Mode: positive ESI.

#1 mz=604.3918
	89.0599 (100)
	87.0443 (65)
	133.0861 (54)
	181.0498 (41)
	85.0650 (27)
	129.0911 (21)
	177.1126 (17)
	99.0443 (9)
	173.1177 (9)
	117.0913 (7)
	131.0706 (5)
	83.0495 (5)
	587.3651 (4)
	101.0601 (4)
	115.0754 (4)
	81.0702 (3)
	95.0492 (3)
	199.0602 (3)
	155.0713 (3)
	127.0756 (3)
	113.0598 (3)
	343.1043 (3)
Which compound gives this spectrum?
[M+NH4]+ of C27H54O13; best candidate, uncertain: C=CCOCCOCCOCCOCCOCCOCCOCCOCCOCCOCCOCCOCCO. Estimated probability 0.54. Observed at 3.5 min.
Annotated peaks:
- 587.3651 = C27H55O13+ (loss of NH3)
- 181.0498 = C9H9O4+
- 177.1126 = C8H17O4+
- 173.1177 = C9H17O3+
- 133.0861 = C6H13O3+
- 131.0706 = C6H11O3+
- 129.0911 = C7H13O2+
- 117.0913 = C6H13O2+
- 115.0754 = C6H11O2+
- 101.0601 = C5H9O2+
- 99.0443 = C5H7O2+
- 89.0599 = C4H9O2+
- 87.0443 = C4H7O2+
- 85.0650 = C5H9O+
- 83.0495 = C5H7O+
Ranked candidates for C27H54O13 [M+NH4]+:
- C=CCOCCOCCOCCOCCOCCOCCOCCOCCOCCOCCOCCOCCO (54%)
- something else (46%)

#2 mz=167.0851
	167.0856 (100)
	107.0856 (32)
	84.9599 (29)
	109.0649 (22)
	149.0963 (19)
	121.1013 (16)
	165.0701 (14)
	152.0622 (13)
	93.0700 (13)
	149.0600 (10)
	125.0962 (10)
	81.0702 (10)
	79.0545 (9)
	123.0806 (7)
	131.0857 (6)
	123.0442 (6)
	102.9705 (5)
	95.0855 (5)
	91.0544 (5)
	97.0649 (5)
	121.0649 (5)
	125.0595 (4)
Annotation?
Tentative composition C13H11+. Observed at 3.8 min.

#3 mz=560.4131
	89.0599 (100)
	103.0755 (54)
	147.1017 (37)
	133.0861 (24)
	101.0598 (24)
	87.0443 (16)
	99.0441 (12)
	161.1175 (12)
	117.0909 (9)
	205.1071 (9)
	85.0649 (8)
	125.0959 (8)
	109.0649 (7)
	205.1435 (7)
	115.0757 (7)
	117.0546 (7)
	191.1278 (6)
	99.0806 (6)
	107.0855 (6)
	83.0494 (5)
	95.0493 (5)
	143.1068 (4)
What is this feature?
Fragments with one fitting formula: 161.1175 C8H17O3+, 147.1017 C7H15O3+, 133.0861 C6H13O3+, 117.0909 C6H13O2+, 117.0546 C5H9O3+, 115.0757 C6H11O2+, 109.0649 C7H9O+, 107.0855 C8H11+, 103.0755 C5H11O2+, 101.0598 C5H9O2+, 99.0806 C6H11O+, 99.0441 C5H7O2+, 95.0493 C6H7O+, 89.0599 C4H9O2+, 87.0443 C4H7O2+, 85.0649 C5H9O+, 83.0494 C5H7O+. Possible markers: 133.0861 (polyethylene glycol unit), 89.0599 (polyethylene glycol unit). Formula: undetermined. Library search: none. Observed at 3.9 min.

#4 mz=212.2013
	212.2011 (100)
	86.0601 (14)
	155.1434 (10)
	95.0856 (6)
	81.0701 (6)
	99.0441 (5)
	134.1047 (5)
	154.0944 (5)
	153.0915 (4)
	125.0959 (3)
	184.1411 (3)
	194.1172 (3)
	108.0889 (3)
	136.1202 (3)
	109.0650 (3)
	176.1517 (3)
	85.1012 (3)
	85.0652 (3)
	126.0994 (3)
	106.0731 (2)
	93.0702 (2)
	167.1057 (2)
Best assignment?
Tentative composition C13H26NO+. Estimated probability 0.82. Observed at 4.0 min.
Annotated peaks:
- 212.2011 = C13H26NO+ precursor
- 155.1434 = C10H19O+ (loss of C3H7N)
- 125.0959 = C8H13O+ (loss of C5H13N)
- 109.0650 = C7H9O+
- 95.0856 = C7H11+
- 93.0702 = C7H9+
- 86.0601 = C4H8NO+
- 85.1012 = C6H13+
- 85.0652 = C5H9O+
- 81.0701 = C6H9+

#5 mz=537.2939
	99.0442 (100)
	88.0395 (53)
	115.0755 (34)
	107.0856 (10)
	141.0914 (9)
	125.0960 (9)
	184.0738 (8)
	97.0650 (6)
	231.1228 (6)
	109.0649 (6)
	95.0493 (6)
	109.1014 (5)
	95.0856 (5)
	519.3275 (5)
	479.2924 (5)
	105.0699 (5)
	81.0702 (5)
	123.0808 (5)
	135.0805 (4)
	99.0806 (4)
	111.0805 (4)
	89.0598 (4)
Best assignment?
Fragments with one fitting formula: 141.0914 C8H13O2+, 125.0960 C8H13O+, 115.0755 C6H11O2+, 109.1014 C8H13+, 109.0649 C7H9O+, 107.0856 C8H11+, 99.0442 C5H7O2+, 97.0650 C6H9O+, 95.0856 C7H11+, 95.0493 C6H7O+, 88.0395 C3H6NO2+. Formula: undetermined. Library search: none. Observed at 4.6 min.

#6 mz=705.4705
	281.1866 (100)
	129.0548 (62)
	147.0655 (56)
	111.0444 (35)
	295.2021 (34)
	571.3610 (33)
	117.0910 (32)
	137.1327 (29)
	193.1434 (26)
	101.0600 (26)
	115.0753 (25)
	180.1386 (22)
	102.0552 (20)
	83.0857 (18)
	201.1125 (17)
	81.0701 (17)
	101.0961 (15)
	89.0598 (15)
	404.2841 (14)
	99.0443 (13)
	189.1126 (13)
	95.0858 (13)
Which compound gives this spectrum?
Fragments with one fitting formula: 147.0655 C6H11O4+, 137.1327 C10H17+, 129.0548 C6H9O3+, 117.0910 C6H13O2+, 115.0753 C6H11O2+, 111.0444 C6H7O2+, 102.0552 C4H8NO2+, 101.0961 C6H13O+, 101.0600 C5H9O2+, 99.0443 C5H7O2+, 95.0858 C7H11+, 89.0598 C4H9O2+, 83.0857 C6H11+, 81.0701 C6H9+. Ranked ion formulas (unconfirmed): C39H65N2O9+ (score 0.21, explains 96%). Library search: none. Observed at 5.1 min.

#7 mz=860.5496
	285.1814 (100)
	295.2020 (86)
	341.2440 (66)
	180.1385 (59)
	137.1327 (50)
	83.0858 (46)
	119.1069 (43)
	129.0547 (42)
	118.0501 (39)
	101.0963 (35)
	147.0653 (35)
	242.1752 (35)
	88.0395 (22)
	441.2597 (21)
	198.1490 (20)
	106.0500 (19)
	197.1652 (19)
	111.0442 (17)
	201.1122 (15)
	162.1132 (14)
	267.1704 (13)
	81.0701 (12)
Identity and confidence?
Fragments with one fitting formula: 162.1132 C7H16NO3+, 137.1327 C10H17+, 129.0547 C6H9O3+, 119.1069 C6H15O2+, 118.0501 C4H8NO3+, 111.0442 C6H7O2+, 106.0500 C3H8NO3+, 101.0963 C6H13O+, 88.0395 C3H6NO2+, 83.0858 C6H11+, 81.0701 C6H9+. Formula: undetermined. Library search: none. Observed at 5.5 min.

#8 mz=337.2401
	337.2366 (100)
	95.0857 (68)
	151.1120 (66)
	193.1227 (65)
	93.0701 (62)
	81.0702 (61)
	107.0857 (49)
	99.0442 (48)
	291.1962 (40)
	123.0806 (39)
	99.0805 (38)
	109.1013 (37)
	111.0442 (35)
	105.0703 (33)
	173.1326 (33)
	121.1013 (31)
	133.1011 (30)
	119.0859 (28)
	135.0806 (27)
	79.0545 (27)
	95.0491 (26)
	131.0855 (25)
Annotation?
Fragments with one fitting formula: 173.1326 C13H17+, 135.0806 C9H11O+, 133.1011 C10H13+, 131.0855 C10H11+, 123.0806 C8H11O+, 121.1013 C9H13+, 119.0859 C9H11+, 111.0442 C6H7O2+, 109.1013 C8H13+, 107.0857 C8H11+, 105.0703 C8H9+, 99.0805 C6H11O+, 99.0442 C5H7O2+, 95.0857 C7H11+, 95.0491 C6H7O+, 93.0701 C7H9+, 81.0702 C6H9+, 79.0545 C6H7+. Formula: undetermined. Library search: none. Observed at 5.7 min.

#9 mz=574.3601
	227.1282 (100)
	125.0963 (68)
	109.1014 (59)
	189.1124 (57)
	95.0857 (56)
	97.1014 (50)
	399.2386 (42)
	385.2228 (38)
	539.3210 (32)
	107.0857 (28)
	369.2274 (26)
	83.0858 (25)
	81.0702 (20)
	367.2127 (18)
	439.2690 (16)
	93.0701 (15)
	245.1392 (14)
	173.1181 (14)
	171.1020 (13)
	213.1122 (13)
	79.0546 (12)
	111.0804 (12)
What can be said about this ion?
Tentative composition C29H52NO10+. Another ion of the same compound would help confirm this. Estimated probability 0.87. Observed at 5.7 min.
Annotated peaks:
- 539.3210 = C29H47O9+ (loss of H2O + NH3)
- 439.2690 = C24H39O7+
- 399.2386 = C21H35O7+
- 385.2228 = C20H33O7+
- 369.2274 = C20H33O6+
- 367.2127 = C20H31O6+
- 245.1392 = C12H21O5+
- 227.1282 = C12H19O4+
- 213.1122 = C11H17O4+
- 189.1124 = C9H17O4+
- 173.1181 = C9H17O3+
- 171.1020 = C9H15O3+
- 125.0963 = C8H13O+
- 111.0804 = C7H11O+
- 109.1014 = C8H13+
- 107.0857 = C8H11+
- 97.1014 = C7H13+
- 95.0857 = C7H11+
- 93.0701 = C7H9+
- 83.0858 = C6H11+
- 81.0702 = C6H9+
- 79.0546 = C6H7+

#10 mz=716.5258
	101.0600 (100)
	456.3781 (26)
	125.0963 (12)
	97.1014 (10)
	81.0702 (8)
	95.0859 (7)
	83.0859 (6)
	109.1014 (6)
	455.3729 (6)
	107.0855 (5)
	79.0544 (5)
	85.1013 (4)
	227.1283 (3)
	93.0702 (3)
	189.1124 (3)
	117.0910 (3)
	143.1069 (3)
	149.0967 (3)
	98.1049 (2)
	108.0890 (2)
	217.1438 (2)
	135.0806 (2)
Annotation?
Fragments with one fitting formula: 125.0963 C8H13O+, 109.1014 C8H13+, 107.0855 C8H11+, 101.0600 C5H9O2+, 97.1014 C7H13+, 95.0859 C7H11+, 83.0859 C6H11+, 81.0702 C6H9+. Ranked ion formulas (unconfirmed): C46H70NO5+ (score 0.32, explains 85%). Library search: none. Observed at 6.0 min.

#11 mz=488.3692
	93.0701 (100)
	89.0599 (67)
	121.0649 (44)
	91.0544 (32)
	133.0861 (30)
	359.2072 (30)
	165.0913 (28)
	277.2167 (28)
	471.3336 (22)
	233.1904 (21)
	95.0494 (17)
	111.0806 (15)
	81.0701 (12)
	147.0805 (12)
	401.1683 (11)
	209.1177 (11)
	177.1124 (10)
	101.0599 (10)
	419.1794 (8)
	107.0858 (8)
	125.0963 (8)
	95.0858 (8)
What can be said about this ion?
Fragments with one fitting formula: 133.0861 C6H13O3+, 125.0963 C8H13O+, 121.0649 C8H9O+, 111.0806 C7H11O+, 107.0858 C8H11+, 101.0599 C5H9O2+, 95.0858 C7H11+, 95.0494 C6H7O+, 93.0701 C7H9+, 91.0544 C7H7+, 89.0599 C4H9O2+, 81.0701 C6H9+. Possible markers: 133.0861 (polyethylene glycol unit), 91.0544 (benzyl or tropylium), 89.0599 (polyethylene glycol unit). Formula: undetermined. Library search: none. Observed at 6.0 min.

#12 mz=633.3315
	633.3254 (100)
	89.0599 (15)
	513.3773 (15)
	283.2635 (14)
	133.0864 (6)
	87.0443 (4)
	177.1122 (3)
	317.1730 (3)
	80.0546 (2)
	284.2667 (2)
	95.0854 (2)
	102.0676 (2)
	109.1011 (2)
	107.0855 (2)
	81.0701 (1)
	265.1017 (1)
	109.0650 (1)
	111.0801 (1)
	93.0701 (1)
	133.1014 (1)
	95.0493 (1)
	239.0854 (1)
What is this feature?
Fragments with one fitting formula: 133.1014 C10H13+, 133.0864 C6H13O3+, 109.1011 C8H13+, 109.0650 C7H9O+, 107.0855 C8H11+, 95.0854 C7H11+, 95.0493 C6H7O+, 93.0701 C7H9+, 89.0599 C4H9O2+, 87.0443 C4H7O2+, 81.0701 C6H9+. Possible markers: 133.0864 (polyethylene glycol unit), 89.0599 (polyethylene glycol unit). Formula: undetermined. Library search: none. Observed at 6.5 min.

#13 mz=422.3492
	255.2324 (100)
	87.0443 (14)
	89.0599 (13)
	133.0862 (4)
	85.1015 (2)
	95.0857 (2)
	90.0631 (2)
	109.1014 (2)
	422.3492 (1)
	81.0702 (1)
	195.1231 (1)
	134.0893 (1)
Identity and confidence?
Likely formula C22H44O6 ([M+NH4]+, ion C22H48NO6+). Much of the strong signal is not assigned to this ion. Observed at 7.0 min.

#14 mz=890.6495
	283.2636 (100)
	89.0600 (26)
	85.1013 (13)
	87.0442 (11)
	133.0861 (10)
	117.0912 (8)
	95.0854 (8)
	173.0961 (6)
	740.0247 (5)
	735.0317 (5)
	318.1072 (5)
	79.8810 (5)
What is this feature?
Fragments with one fitting formula: 133.0861 C6H13O3+, 117.0912 C6H13O2+, 95.0854 C7H11+, 89.0600 C4H9O2+, 87.0442 C4H7O2+, 85.1013 C6H13+. Possible markers: 89.0600 (polyethylene glycol unit). Formula: undetermined. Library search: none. Observed at 7.4 min.

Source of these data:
Source given for the study: Homo sapiens
Mass spectrometer: Q Exactive
Preparation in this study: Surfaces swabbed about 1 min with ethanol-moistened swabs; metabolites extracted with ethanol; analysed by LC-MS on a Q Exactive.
Setting: house
Extract: ethanol
Material: surface swab
Dataset: Homechem LCMS data
Tags: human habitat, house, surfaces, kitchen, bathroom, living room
